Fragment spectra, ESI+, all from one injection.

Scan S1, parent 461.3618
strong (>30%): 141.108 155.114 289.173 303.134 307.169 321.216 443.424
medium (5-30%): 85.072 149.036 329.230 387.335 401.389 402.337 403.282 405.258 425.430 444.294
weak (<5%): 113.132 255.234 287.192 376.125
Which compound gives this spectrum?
Tentative composition C29H49O4+. A better scan would help confirm this. Much of the strong signal is not assigned to this ion. RT 5154 s.

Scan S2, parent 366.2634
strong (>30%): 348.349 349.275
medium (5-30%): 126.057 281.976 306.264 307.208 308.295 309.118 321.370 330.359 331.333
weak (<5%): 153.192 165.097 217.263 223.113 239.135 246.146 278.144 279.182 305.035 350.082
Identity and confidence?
Tentative composition C21H36NO4+. A better scan would help confirm this. Much of the strong signal is not assigned to this ion. RT 5155 s.

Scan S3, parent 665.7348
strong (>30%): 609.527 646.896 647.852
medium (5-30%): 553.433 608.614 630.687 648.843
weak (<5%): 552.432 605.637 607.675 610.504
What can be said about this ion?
Reads as inorganic or metal-containing ion. A better scan would help confirm this. Estimated probability 0.76. RT 5157 s.

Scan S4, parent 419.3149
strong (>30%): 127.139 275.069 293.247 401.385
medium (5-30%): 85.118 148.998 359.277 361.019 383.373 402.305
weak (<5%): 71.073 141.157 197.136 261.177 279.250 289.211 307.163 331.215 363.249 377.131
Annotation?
Tentative composition C26H43O4+. A better scan would help confirm this. Much of the strong signal is not assigned to this ion. RT 5159 s.

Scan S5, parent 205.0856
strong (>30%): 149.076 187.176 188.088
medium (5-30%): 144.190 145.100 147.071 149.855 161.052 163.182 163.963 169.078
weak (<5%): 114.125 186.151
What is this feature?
Tentative composition C12H13O3+. A better scan would help confirm this. Much of the strong signal is not assigned to this ion. RT 5161 s.

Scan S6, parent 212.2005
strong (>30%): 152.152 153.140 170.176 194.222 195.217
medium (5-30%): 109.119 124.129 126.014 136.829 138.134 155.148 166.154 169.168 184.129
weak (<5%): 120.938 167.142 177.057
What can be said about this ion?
Tentative composition C13H26NO+. Much of the strong signal is not assigned to this ion. RT 5163 s.

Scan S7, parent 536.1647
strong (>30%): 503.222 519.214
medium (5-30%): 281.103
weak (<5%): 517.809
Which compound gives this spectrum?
Reads as siloxane background ion. A better scan would help confirm this. Estimated probability 0.93. RT 5164 s.

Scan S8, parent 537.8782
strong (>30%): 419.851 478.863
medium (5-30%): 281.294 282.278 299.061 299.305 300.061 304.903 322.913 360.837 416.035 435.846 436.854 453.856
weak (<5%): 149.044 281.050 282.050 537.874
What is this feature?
Reads as inorganic or metal-containing ion. Estimated probability 0.80. RT 5167 s.

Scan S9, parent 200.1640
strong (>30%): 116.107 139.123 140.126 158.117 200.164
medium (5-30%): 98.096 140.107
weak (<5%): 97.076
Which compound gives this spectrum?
Likely formula C11H21NO2 ([M+H]+, ion C11H22NO2+). Estimated probability 0.74. RT 5176 s.
Peaks:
  98.096 C6H12N+
  116.107 C6H14NO+ (C5H8O lost)
  140.107 C8H14NO+ (C3H8O lost)
  158.117 C8H16NO2+ (C3H6 lost)
  200.164 C11H22NO2+ (precursor)

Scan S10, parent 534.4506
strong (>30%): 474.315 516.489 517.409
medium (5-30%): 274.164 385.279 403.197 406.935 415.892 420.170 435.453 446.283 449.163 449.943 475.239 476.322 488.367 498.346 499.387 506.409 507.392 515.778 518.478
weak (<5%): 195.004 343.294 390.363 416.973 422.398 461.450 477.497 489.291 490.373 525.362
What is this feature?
Tentative composition C33H60NO4+. A better scan would help confirm this. RT 5178 s.

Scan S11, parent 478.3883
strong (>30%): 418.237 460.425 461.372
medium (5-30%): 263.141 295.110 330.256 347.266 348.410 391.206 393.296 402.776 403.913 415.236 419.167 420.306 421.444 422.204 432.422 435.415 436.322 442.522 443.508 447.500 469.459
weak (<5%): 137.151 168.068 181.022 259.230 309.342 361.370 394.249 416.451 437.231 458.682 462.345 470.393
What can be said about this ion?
Tentative composition C29H52NO4+. RT 5179 s.

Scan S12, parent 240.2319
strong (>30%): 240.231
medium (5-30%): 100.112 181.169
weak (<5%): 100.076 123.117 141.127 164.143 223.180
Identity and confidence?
Tentative composition C15H30NO+. RT 5185 s.

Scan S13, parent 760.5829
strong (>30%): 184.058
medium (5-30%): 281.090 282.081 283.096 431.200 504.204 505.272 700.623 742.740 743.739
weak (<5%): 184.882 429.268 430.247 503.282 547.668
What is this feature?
Tentative composition C42H83NO8P+. RT 5188 s.

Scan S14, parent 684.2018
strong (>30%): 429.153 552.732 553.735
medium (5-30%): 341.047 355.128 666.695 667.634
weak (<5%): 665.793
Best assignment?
Reads as siloxane background ion. A better scan would help confirm this. Estimated probability 0.93. RT 5189 s.

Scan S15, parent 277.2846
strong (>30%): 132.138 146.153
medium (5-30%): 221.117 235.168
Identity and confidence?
Fragments with one fitting formula: 146.153 C8H20NO+, 132.138 C7H18NO+. RT 5189 s.

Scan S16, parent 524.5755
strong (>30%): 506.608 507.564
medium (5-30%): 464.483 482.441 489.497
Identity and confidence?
Tentative composition C35H74NO+. RT 5206 s.

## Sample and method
Organism or sample type: Homo sapiens
Acquired on: LTQ Orbitrap Velos
Preparation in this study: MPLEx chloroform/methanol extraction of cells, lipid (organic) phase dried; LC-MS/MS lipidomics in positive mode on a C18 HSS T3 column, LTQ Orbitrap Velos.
Time: 36 h
Method: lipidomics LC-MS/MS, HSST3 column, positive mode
Treatment: icMERS-CoV infection
Material: primary lung fibroblasts
Data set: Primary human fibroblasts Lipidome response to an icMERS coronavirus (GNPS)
